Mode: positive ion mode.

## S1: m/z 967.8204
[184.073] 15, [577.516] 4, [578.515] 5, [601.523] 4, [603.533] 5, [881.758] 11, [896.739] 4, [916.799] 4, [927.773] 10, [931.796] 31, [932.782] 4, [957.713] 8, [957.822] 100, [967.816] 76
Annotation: Ion formula probably C57H112N2O7P+. This scan alone may not settle the call. RT = 554 s

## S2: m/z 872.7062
[184.073] 18 C5H15NO4P+, [647.460] 1, [759.570] 1, [785.591] 1, [814.628] 1, [846.692] 10 C48H97NO8P+ (C2H2 lost), [855.722] 1, [856.577] 4, [856.714] 19, [869.923] 1, [872.710] 100 C50H99NO8P+ (precursor)
Annotation: Ion formula probably C50H99NO8P+. Likely class: Glycerophospholipids. (p = 0.88). RT = 545 s

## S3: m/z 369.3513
[95.087] 5 C7H11+, [119.085] 6 C9H11+, [121.101] 7 C9H13+, [123.115] 4, [133.100] 12 C10H13+, [135.117] 14 C10H15+, [147.115] 17, [149.132] 7 C11H17+, [161.132] 14 C12H17+, [175.146] 8, [215.181] 6 C16H23+ (C11H22 lost), [233.230] 5, [367.337] 22, [369.353] 100 C27H45+ (precursor)
Annotation: Composition C27H45+; not identified further. Likely class: Steroids and steroid derivatives. May be an in-source fragment. (p = 1.00). RT = 552 s

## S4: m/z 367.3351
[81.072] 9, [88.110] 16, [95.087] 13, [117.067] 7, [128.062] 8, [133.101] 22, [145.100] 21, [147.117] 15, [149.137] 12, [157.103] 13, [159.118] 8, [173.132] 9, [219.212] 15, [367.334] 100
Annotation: Composition C27H43+; not identified further. This scan alone may not settle the call. RT = 552 s

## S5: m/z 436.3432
[57.070] 3, [71.085] 3, [149.023] 86 C8H5O3+, [167.033] 16, [279.157] 4, [383.331] 100, [383.377] 4, [391.286] 72 C24H39O4+ (C2H7N lost), [436.341] 46 C26H46NO4+ (precursor)
Annotation: Ion formula probably C26H46NO4+. (p = 0.51). RT = 539 s

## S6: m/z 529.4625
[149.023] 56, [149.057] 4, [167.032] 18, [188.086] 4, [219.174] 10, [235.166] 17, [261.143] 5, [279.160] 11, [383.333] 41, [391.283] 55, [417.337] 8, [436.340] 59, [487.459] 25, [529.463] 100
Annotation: Ion formula probably C35H61O3+. This scan alone may not settle the call. RT = 540 s

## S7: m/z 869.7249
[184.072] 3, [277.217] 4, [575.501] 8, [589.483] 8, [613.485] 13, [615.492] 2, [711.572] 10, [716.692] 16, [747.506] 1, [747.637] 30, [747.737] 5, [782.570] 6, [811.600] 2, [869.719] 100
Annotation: Ion formula probably C55H97O7+. Another ion of the same compound would help confirm this. RT = 557 s

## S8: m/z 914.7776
[597.487] 9 C39H65O4+, [599.503] 29 C39H67O4+, [601.518] 7 C39H69O4+, [617.512] 3, [861.733] 2, [879.745] 100 C57H99O6+ (H2O + NH3 lost), [897.758] 6 C57H101O7+ (NH3 lost), [909.714] 66, [914.779] 71 C57H104NO7+ (precursor)
Annotation: Ion formula probably C57H104NO7+. RT = 543 s

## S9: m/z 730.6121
[135.117] 2, [147.116] 2, [161.131] 3, [233.225] 2, [243.210] 2, [327.232] 4, [367.338] 4 C27H43+, [369.352] 100 C27H45+, [383.331] 29 C27H43O+, [687.571] 23 C47H75O3+ (C2H5N lost), [687.647] 14, [695.580] 16 C49H75O2+ (H2O + NH3 lost), [712.603] 2, [730.610] 36 C49H80NO3+ (precursor)
Annotation: Likely the lipid CE 22:6;O (C49H76O3, [M+NH4]+). (p = 0.82). RT = 551 s

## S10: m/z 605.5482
[313.274] 19 C19H37O3+, [341.304] 9 C21H41O3+, [383.320] 5, [415.248] 5, [436.342] 9, [487.449] 5 C31H60NaO2+ (C6H14O2 lost), [529.458] 17, [565.553] 56 C37H73O3+ (HNaO lost), [573.530] 7, [583.560] 9, [600.456] 20, [600.595] 9, [601.311] 6, [605.548] 100 C37H74NaO4+ (precursor)
Annotation: Ion formula probably C37H74NaO4+. RT = 540 s

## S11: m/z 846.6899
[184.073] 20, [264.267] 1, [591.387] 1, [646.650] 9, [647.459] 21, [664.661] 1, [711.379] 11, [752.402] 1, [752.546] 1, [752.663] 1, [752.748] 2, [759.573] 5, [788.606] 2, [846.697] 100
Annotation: Ion formula probably C48H97NO8P+. This scan alone may not settle the call. RT = 545 s

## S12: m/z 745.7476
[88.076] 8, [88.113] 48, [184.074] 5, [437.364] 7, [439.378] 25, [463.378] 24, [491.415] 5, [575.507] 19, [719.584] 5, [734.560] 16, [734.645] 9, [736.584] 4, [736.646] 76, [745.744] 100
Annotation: By mass alone: 88.113 C5H14N+, 88.076 C4H10NO+. RT = 559 s

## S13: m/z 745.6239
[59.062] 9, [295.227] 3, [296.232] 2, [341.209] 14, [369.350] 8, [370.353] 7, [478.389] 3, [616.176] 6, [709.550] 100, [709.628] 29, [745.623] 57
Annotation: Ion formula probably C42H86N2O6P+. This scan alone may not settle the call. RT = 569 s

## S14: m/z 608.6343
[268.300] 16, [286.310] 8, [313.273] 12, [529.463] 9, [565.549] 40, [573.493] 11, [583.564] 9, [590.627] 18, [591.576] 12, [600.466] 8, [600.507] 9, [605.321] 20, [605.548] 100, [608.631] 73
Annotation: Ion formula probably C40H82NO2+. This scan alone may not settle the call. Much of the strong signal is not assigned to this ion. RT = 540 s

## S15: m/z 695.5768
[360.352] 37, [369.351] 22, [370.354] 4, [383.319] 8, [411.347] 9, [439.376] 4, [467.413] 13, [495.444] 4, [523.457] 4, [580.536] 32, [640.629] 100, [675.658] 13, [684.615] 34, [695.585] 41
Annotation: Likely inorganic or metal-containing ion. This scan alone may not settle the call. (p = 0.78). RT = 553 s

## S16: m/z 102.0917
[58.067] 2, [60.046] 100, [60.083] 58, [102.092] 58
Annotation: Ion formula probably C5H12NO+. RT = 568 s

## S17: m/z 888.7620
[184.073] 7, [571.475] 3, [573.488] 9 C37H65O4+, [575.505] 10 C37H67O4+, [597.490] 13, [599.504] 6 C39H67O4+, [601.523] 4, [787.604] 3, [835.724] 3, [853.731] 100 C55H97O6+ (H2O + NH3 lost), [871.740] 4, [872.711] 4, [880.718] 78, [888.766] 57 C55H102NO7+ (precursor)
Annotation: Ion formula probably C55H102NO7+. RT = 546 s

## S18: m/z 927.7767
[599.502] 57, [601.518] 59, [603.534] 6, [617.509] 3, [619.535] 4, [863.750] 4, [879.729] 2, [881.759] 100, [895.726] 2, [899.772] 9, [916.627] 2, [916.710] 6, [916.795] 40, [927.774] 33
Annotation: Ion formula probably C57H103N2O7+. Another ion of the same compound would help confirm this. RT = 554 s

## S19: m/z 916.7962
[575.505] 3, [599.504] 40 C39H67O4+, [601.519] 49 C39H69O4+, [603.532] 5 C39H71O4+, [615.492] 3, [617.510] 4, [619.526] 3, [863.747] 3, [879.745] 7, [881.759] 100 C57H101O6+ (H2O + NH3 lost), [895.733] 13, [899.770] 17 C57H103O7+ (NH3 lost), [914.775] 12, [916.796] 72 C57H106NO7+ (precursor)
Annotation: Ion formula probably C57H106NO7+. RT = 554 s

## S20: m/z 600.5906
[235.170] 8, [313.273] 45 C19H37O3+, [383.332] 24, [391.282] 14, [417.349] 8, [436.340] 8, [529.457] 18, [529.484] 7, [565.554] 100 C37H73O3+ (H2O + NH3 lost), [573.466] 19, [573.490] 13, [573.564] 8, [583.566] 48 C37H75O4+ (NH3 lost), [600.586] 18 C37H78NO4+ (precursor)
Annotation: Ion C37H78NO4+, likely [M+NH4]+ of C37H74O4; structure open. Likely class: Glycerolipids. (p = 0.95). RT = 540 s

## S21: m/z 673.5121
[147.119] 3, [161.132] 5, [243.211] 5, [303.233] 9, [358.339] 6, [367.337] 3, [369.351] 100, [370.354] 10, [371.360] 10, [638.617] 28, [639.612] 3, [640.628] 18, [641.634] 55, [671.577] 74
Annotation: Likely inorganic or metal-containing ion. This scan alone may not settle the call. (p = 0.78). RT = 558 s

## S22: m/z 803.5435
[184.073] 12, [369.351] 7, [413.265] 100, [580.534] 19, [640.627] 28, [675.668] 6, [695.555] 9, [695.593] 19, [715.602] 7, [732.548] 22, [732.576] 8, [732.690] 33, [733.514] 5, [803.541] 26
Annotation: Ion formula probably C48H76NaO8+. RT = 553 s

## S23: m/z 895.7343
[277.215] 6 C18H29O2+, [413.265] 4, [575.501] 15 C37H67O4+, [587.467] 6 C37H63O5+, [589.483] 16 C37H65O5+, [599.501] 2 C39H67O4+, [601.521] 2 C39H69O4+, [613.482] 19 C39H65O5+, [615.496] 8 C39H67O5+, [803.543] 3, [803.654] 2, [869.720] 37 C55H97O7+ (C2H2 lost), [886.748] 23, [895.738] 100 C57H99O7+ (precursor)
Annotation: Ion formula probably C57H99O7+. Another ion of the same compound would help confirm this. (p = 0.54). RT = 553 s

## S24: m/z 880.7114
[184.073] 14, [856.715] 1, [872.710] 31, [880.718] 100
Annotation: Ion formula probably C52H99NO7P+. RT = 546 s

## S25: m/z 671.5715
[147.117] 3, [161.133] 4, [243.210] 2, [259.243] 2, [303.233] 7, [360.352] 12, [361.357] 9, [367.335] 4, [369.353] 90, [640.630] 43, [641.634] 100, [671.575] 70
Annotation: Ion formula probably C47H75O2+. RT = 558 s

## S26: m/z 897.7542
[277.216] 2 C18H29O2+, [575.504] 12, [577.519] 9, [601.520] 9, [603.535] 11, [615.500] 6, [810.603] 7, [838.628] 2, [857.756] 12, [875.764] 4, [892.717] 11, [892.792] 17, [893.723] 1, [897.751] 100 C55H102NaO7+ (precursor)
Annotation: Ion formula probably C55H102NaO7+. (p = 0.84). RT = 570 s

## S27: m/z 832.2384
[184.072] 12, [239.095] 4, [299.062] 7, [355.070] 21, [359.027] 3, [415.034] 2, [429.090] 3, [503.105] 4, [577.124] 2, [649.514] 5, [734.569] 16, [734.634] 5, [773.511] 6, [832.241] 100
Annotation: Likely siloxane background ion. (p = 0.95). RT = 542 s

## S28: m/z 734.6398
[161.132] 2, [184.074] 11, [303.232] 4 C20H31O2+, [367.337] 17 C27H43+, [369.352] 100 C27H45+, [395.369] 3, [413.378] 3, [638.616] 3, [640.631] 3, [641.637] 5, [671.575] 31 C47H75O2+ (C2H9NO lost), [706.615] 13 C47H80NO3+ (C2H4 lost), [706.702] 5, [734.646] 58 C49H84NO3+ (precursor)
Annotation: Ion C49H84NO3+, likely [M+NH4]+ of C49H80O3; structure open. Likely class: Steroids and steroid derivatives. (p = 0.79). RT = 558 s.
Structure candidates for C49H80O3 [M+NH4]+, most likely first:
CCCCCc1oc(C=CCCCCCCCCC(=O)OC2CCC3(C)C(=CCC4C3CCC3(C)C(C(C)CCCC(C)C)CCC43)C2)c(C)c1C (21%)
something else (79%)

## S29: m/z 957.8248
[59.063] 4, [577.522] 3 C37H69O4+, [578.524] 4, [599.504] 5 C39H67O4+, [601.516] 5, [604.533] 4 C38H70NO4+, [632.500] 4, [658.510] 4, [881.758] 15 C57H101O6+ (C2H8N2O lost), [916.790] 11 C56H104N2O7+•, [927.779] 15 C57H103N2O7+ (C2H6 lost), [931.709] 6, [931.804] 42 C57H107N2O7+ (C2H2 lost), [957.823] 100 C59H109N2O7+ (precursor)
Annotation: Ion formula probably C59H109N2O7+. Another ion of the same compound would help confirm this. (p = 0.77). RT = 554 s

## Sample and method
Organism: Mus musculus
Preparation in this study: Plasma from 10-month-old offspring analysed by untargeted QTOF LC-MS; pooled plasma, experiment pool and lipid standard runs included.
Sample: material: plasma; time: 10 months; treatment: maternal Western diet plus BPA
Study: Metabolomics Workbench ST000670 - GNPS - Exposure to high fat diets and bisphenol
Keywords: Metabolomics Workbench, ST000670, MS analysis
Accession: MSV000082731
